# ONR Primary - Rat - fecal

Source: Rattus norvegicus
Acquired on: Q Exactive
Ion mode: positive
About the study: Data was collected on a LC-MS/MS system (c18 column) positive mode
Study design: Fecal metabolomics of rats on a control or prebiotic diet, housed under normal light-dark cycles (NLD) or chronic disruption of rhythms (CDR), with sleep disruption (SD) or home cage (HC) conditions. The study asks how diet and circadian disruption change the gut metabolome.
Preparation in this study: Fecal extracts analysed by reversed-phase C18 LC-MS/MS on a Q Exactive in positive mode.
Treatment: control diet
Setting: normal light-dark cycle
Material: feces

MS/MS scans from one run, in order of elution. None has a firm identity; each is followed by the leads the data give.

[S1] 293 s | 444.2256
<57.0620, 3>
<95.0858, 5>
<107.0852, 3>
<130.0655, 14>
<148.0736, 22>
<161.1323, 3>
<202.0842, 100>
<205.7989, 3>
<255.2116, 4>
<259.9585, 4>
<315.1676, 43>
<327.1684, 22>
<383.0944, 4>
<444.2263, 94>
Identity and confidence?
Tentative composition C25H31N3NaO3+. Likely class: Indoles and derivatives. Estimated probability 0.89.
Assigned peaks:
  444.2263: C25H31N3NaO3+ (precursor)
  327.1684: C17H24N2NaO3+
  315.1676: C16H24N2NaO3+
  202.0842: C10H13NNaO2+
  148.0736: C7H11NNaO+
  130.0655: C9H8N+
  95.0858: C7H11+

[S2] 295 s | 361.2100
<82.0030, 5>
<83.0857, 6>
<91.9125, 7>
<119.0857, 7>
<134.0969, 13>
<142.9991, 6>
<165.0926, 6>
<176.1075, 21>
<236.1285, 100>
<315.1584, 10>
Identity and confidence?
By mass alone: 134.0969 C9H12N+, 119.0857 C9H11+, 83.0857 C6H11+.

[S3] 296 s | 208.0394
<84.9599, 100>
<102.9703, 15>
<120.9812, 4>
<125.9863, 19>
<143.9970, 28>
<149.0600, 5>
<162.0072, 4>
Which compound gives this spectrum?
Probably not a sample metabolite as such: calcium adduct ion, CaC7H10N3O2+. Estimated probability 0.80.

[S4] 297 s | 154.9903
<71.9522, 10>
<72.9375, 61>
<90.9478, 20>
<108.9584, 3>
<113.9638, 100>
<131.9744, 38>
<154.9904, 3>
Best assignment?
Likely inorganic or metal-containing ion. Estimated probability 0.80.

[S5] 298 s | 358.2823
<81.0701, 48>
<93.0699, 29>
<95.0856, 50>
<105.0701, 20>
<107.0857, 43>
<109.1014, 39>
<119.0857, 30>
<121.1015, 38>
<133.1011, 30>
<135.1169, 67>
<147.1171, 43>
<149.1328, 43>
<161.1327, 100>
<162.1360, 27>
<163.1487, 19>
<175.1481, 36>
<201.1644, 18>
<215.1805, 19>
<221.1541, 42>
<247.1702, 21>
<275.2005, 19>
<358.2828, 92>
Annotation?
By mass alone: 163.1487 C12H19+, 161.1327 C12H17+, 149.1328 C11H17+, 147.1171 C11H15+, 135.1169 C10H15+, 133.1011 C10H13+, 121.1015 C9H13+, 119.0857 C9H11+, 109.1014 C8H13+, 107.0857 C8H11+, 105.0701 C8H9+, 95.0856 C7H11+, 93.0699 C7H9+, 81.0701 C6H9+.

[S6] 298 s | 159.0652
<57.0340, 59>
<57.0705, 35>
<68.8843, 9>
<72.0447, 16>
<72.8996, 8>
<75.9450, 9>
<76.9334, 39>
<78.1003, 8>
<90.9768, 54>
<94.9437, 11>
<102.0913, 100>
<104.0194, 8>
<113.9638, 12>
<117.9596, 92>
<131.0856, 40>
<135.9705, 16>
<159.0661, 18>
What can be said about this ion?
Tentative composition C7H11O4+. This spectrum alone may not be enough to confirm it.

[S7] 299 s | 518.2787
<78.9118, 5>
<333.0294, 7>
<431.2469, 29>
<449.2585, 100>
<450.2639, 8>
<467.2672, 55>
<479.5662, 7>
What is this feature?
Tentative formulas, best first: C25H44NO8S+ (77% of fragment height).

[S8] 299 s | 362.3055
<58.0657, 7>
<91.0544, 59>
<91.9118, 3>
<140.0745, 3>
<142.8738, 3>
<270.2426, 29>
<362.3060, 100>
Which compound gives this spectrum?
Likely C[N+](C)(CCCCCCCCCCCCCC(=O)O)Cc1ccccc1 or a close isomer (C23H40NO2, [M]+). Likely class: Benzene and substituted derivatives. Estimated probability 0.76.
Assigned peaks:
  362.3060: C23H40NO2+ (precursor)
  270.2426: C16H32NO2+
  91.0544: C7H7+
  58.0657: C3H8N+
Possible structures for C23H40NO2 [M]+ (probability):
  C[N+](C)(CCCCCCCCCCCCCC(=O)O)Cc1ccccc1 (76%)
  not listed (24%)

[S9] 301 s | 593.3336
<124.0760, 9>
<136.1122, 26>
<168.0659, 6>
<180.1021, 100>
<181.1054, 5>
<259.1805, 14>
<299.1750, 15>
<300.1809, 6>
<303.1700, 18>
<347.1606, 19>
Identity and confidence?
[M+H]+ of C33H44N4O6; best candidate, uncertain: Urobilinogen, CCC1=C(C)C(Cc2[nH]c(Cc3[nH]c(CC4NC(=O)C(C)=C4CC)c(C)c3CCC(=O)O)c(CCC(=O)O)c2C)NC1=O. Likely class: Tetrapyrroles and derivatives. Estimated probability 0.61.
Assigned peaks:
  347.1606: C18H23N2O5+
  303.1700: C17H23N2O3+
  299.1750: C18H23N2O2+
  259.1805: C16H23N2O+
  180.1021: C10H14NO2+
  168.0659: C8H10NO3+
  136.1122: C9H14N+
  124.0760: C7H10NO+
Possible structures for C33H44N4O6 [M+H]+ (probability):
  Urobilinogen, CCC1=C(C)C(Cc2[nH]c(Cc3[nH]c(CC4NC(=O)C(C)=C4CC)c(C)c3CCC(=O)O)c(CCC(=O)O)c2C)NC1=O (61%)
  CCC1=C(C)C(Cc2[nH]c(Cc3[nH]c(CC4NC(=O)C(CC)=C4C)c(C)c3CCC(=O)O)c(CCC(=O)O)c2C)NC1=O (8%)
  not listed (31%)

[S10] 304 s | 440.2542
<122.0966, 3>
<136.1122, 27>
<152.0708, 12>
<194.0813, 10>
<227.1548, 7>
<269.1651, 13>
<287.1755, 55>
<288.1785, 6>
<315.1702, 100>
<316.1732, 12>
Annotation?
Tentative formulas, best first: C25H34N3O4+ (83% of fragment height). The first would be C25H33N3O4 as [M+H]+. Under C25H34N3O4+: assigned ions: 315.1702 C18H23N2O3+, 287.1755 C17H23N2O2+, 269.1651 C17H21N2O+, 227.1548 C15H19N2+, 194.0813 C10H12NO3+, 152.0708 C8H10NO2+, 136.1122 C9H14N+.

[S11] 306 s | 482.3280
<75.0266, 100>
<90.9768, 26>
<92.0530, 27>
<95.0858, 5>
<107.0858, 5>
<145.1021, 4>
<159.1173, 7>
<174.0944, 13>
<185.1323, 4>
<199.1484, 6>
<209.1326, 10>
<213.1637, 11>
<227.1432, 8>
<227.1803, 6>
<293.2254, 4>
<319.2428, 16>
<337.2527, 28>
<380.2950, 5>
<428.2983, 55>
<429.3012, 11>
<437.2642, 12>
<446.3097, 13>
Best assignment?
[M+H]+ of C27H47NO4S; best candidate, uncertain: CSCCNC(=O)CCC(C)C1CCC2C3C(O)CC4CC(O)CCC4(C)C3CC(O)C12C. Likely class: Steroids and steroid derivatives. Estimated probability 0.51.
Assigned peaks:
  446.3097: C27H44NO2S+
  428.2983: C27H42NOS+
  380.2950: C26H38NO+
  337.2527: C24H33O+
  319.2428: C24H31+
  227.1803: C17H23+
  227.1432: C16H19O+
  213.1637: C16H21+
  209.1326: C16H17+
  199.1484: C15H19+
  185.1323: C14H17+
  174.0944: C8H16NOS+
  159.1173: C12H15+
  107.0858: C8H11+
  95.0858: C7H11+
  92.0530: C3H10NS+
  75.0266: C3H7S+
Possible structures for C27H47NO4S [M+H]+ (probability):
  CSCCNC(=O)CCC(C)C1CCC2C3C(O)CC4CC(O)CCC4(C)C3CC(O)C12C (51%)
  CSCCNC(=O)CCC(C)C1CCC2C3C(O)C(O)C4CC(O)CCC4(C)C3CCC12C (23%)
  not listed (26%)

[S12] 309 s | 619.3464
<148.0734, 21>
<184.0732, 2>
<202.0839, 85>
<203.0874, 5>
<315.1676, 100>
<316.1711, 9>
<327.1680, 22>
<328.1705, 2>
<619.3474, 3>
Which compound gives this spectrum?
[M+Na]+ of C33H48N4O6, probably Stercobilinogen, CCC1C(=O)NC(Cc2[nH]c(Cc3[nH]c(CC4NC(=O)C(C)C4CC)c(C)c3CCC(=O)O)c(CCC(=O)O)c2C)C1C. Estimated probability 0.77.
Assigned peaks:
  619.3474: C33H48N4NaO6+ (precursor)
  202.0839: C10H13NNaO2+
  148.0734: C7H11NNaO+
Possible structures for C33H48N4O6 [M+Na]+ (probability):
  Stercobilinogen, CCC1C(=O)NC(Cc2[nH]c(Cc3[nH]c(CC4NC(=O)C(C)C4CC)c(C)c3CCC(=O)O)c(CCC(=O)O)c2C)C1C (77%)
  not listed (23%)

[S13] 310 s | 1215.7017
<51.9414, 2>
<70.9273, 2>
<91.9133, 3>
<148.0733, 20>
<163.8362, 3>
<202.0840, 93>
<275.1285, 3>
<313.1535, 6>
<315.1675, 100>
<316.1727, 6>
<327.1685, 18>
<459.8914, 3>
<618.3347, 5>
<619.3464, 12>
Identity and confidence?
Tentative composition C66H96N8NaO12+. Likely class: Tetrapyrroles and derivatives. Estimated probability 0.88.
Assigned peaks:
  148.0733: C7H11NNaO+
Possible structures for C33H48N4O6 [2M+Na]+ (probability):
  Stercobilinogen, CCC1C(=O)NC(Cc2[nH]c(Cc3[nH]c(CC4NC(=O)C(C)C4CC)c(C)c3CCC(=O)O)c(CCC(=O)O)c2C)C1C (30%)
  not listed (70%)

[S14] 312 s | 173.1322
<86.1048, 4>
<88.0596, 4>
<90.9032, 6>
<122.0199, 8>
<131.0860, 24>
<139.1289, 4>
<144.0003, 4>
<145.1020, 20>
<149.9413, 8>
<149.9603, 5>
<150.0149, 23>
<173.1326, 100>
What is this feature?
Ion formula C13H17+; adduct and structure open. This scan alone may not settle the call.

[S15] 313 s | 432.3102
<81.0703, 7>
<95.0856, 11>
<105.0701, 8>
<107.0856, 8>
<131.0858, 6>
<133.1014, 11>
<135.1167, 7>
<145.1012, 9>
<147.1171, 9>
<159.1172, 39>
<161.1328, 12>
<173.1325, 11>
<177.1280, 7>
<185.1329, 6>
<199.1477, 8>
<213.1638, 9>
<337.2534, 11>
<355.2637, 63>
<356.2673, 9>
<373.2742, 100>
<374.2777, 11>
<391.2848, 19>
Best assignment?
Tentative composition C26H42NO4+. Another ion of the same compound would help confirm this. Estimated probability 0.79.
Assigned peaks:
  391.2848: C24H39O4+
  373.2742: C24H37O3+
  355.2637: C24H35O2+
  337.2534: C24H33O+
  213.1638: C16H21+
  199.1477: C15H19+
  185.1329: C14H17+
  177.1280: C12H17O+
  173.1325: C13H17+
  161.1328: C12H17+
  159.1172: C12H15+
  147.1171: C11H15+
  145.1012: C11H13+
  135.1167: C10H15+
  133.1014: C10H13+
  131.0858: C10H11+
  107.0856: C8H11+
  105.0701: C8H9+
  95.0856: C7H11+
  81.0703: C6H9+

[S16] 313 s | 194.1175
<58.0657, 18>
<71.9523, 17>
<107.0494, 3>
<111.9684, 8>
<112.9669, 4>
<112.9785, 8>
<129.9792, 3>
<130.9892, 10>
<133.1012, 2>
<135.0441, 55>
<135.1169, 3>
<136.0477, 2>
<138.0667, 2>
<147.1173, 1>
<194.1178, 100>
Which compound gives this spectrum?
Likely formula C11H16NO2 ([M]+, ion C11H16NO2+). Estimated probability 0.81.
Assigned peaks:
  194.1178: C11H16NO2+ (precursor)
  135.1169: C10H15+
  135.0441: C8H7O2+
  107.0494: C7H7O+
  58.0657: C3H8N+
Possible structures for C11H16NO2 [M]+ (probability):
  (4-carboxyphenyl)methyl-trimethylazanium, C[N+](C)(C)Cc1ccc(C(=O)O)cc1 (48%)
  (3-carboxyphenyl)methyl-trimethylazanium, C[N+](C)(C)Cc1cccc(C(=O)O)c1 (3%)
  not listed (49%)

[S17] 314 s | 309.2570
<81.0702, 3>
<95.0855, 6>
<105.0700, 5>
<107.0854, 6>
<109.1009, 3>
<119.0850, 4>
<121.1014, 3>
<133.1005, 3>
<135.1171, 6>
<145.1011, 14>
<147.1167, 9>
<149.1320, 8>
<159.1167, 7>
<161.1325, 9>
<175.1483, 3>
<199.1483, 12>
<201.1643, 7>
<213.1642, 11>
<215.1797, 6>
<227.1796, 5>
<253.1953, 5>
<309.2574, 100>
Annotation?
Tentative composition C23H33+. This scan alone may not settle the call. Estimated probability 0.86.
Assigned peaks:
  309.2574: C23H33+ (precursor)
  253.1953: C19H25+
  227.1796: C17H23+
  215.1797: C16H23+
  213.1642: C16H21+
  201.1643: C15H21+
  199.1483: C15H19+
  175.1483: C13H19+
  161.1325: C12H17+
  159.1167: C12H15+
  149.1320: C11H17+
  147.1167: C11H15+
  145.1011: C11H13+
  135.1171: C10H15+
  133.1005: C10H13+
  121.1014: C9H13+
  119.0850: C9H11+
  109.1009: C8H13+
  107.0854: C8H11+
  105.0700: C8H9+
  95.0855: C7H11+
  81.0702: C6H9+

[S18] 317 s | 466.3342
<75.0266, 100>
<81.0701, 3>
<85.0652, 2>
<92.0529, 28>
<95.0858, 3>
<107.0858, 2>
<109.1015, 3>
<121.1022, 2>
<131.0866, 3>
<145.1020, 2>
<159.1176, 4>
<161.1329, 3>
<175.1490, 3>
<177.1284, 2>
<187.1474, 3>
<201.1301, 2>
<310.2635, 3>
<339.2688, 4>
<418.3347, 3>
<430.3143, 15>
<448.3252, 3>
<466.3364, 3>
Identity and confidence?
Tentatively CSCCNC(=O)CCC(C)C1CCC2C3C(O)CC4CC(O)CCC4(C)C3CCC12C or a related isomer (C27H47NO3S, [M+H]+). Likely class: Steroids and steroid derivatives. Estimated probability 0.51.
Assigned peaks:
  466.3364: C27H48NO3S+ (precursor)
  430.3143: C27H44NOS+
  339.2688: C24H35O+
  159.1176: C12H15+
  92.0529: C3H10NS+
  75.0266: C3H7S+
Possible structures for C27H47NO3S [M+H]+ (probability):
  CSCCNC(=O)CCC(C)C1CCC2C3C(O)CC4CC(O)CCC4(C)C3CCC12C (20%)
  CSCCNC(=O)CCC(C)C1CCC2C3CCC4CC(O)CCC4(C)C3CC(O)C12C (8%)
  CSCCNC(=O)CCC(C)C1CCC2C3CC(O)C4CC(O)CCC4(C)C3CCC12C (in silico) (5%)
  not listed (67%)

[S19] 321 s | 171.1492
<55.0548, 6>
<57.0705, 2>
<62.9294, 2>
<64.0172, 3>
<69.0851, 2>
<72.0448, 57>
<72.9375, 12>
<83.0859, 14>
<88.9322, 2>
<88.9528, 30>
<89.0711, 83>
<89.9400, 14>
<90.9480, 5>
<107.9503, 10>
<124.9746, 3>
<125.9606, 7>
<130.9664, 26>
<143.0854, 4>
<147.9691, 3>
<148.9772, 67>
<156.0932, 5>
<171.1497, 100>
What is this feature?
Ion formula C9H19N2O+; adduct and structure open.

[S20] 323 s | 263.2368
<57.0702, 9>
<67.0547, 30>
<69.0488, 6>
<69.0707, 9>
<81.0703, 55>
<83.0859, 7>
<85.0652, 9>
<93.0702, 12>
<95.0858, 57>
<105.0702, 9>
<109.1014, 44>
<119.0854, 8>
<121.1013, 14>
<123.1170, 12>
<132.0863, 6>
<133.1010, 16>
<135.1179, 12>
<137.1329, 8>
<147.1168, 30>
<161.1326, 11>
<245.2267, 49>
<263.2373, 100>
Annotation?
Ion formula C18H31O+; adduct and structure open. Likely class: Fatty Acyls. Estimated probability 1.00.
Assigned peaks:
  263.2373: C18H31O+ (precursor)
  245.2267: C18H29+
  161.1326: C12H17+
  147.1168: C11H15+
  137.1329: C10H17+
  135.1179: C10H15+
  133.1010: C10H13+
  123.1170: C9H15+
  121.1013: C9H13+
  119.0854: C9H11+
  109.1014: C8H13+
  105.0702: C8H9+
  95.0858: C7H11+
  93.0702: C7H9+
  85.0652: C5H9O+
  83.0859: C6H11+
  81.0703: C6H9+
  69.0707: C5H9+
  67.0547: C5H7+
  57.0702: C4H9+

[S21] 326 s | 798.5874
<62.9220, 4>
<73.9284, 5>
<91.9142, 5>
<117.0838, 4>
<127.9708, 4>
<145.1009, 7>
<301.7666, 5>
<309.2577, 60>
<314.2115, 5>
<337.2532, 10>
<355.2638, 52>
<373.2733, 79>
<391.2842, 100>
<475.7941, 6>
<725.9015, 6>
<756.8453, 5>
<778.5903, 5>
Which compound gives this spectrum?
Likely 12-Ketolithocholic acid, CC(CCC(=O)O)C1CCC2C3CCC4CC(O)CCC4(C)C3CC(=O)C12C or a close isomer (C24H38O4, [2M+NH4]+). Likely class: Steroids and steroid derivatives. Another ion of the same compound would help confirm this. Estimated probability 0.76.
Assigned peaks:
  391.2842: C24H39O4+
  373.2733: C24H37O3+
  355.2638: C24H35O2+
  337.2532: C24H33O+
  314.2115: C20H28NO2+
  309.2577: C23H33+
  145.1009: C11H13+

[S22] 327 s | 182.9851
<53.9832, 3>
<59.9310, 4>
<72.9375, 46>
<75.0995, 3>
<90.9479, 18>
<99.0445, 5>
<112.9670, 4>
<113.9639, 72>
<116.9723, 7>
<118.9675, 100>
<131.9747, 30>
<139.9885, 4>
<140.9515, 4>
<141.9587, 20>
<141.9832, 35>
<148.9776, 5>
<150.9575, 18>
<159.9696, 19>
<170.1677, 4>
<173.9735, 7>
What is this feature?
Likely inorganic or metal-containing ion. Estimated probability 0.80.
